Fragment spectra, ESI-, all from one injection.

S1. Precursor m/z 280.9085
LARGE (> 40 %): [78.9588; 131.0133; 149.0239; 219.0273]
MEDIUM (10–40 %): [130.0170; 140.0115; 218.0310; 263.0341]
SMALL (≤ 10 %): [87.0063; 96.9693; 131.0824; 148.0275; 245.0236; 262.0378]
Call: Probably not a sample metabolite as such: salt cluster ion, C4H4O8NaK2-. A better scan would help confirm this. The spectrum may be mixed. Retention 42 s. Collision energy 35.

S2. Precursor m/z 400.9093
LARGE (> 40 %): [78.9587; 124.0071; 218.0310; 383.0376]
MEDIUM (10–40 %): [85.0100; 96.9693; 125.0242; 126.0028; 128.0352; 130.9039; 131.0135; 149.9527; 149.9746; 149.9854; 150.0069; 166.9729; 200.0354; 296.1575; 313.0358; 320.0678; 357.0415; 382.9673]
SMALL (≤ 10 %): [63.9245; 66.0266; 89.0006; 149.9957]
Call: Probably not a sample metabolite as such: salt cluster ion, C6O6F9NaK-. A better scan would help confirm this. Retention 42 s. Collision energy 35.

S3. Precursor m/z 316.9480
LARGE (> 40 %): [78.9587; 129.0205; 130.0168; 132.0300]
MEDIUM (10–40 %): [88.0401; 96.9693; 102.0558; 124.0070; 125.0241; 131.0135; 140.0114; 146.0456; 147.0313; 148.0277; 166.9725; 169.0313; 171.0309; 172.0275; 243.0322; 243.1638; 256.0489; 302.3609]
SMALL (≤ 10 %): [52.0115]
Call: Probably not a sample metabolite as such: salt cluster ion, C5HO6F6Na2-. A better scan would help confirm this. The spectrum may be mixed. Retention 41 s. Collision energy 35.

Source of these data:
Source: Homo sapiens
Acquired on: Thermo Fusion Tribrid Orbitrap
Preparation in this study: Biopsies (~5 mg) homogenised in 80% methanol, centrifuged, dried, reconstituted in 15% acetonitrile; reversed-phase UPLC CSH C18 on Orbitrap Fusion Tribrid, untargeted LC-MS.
Treatment: before FMT-AID
Clinical group: ulcerative colitis
Material: colon biopsy
Sample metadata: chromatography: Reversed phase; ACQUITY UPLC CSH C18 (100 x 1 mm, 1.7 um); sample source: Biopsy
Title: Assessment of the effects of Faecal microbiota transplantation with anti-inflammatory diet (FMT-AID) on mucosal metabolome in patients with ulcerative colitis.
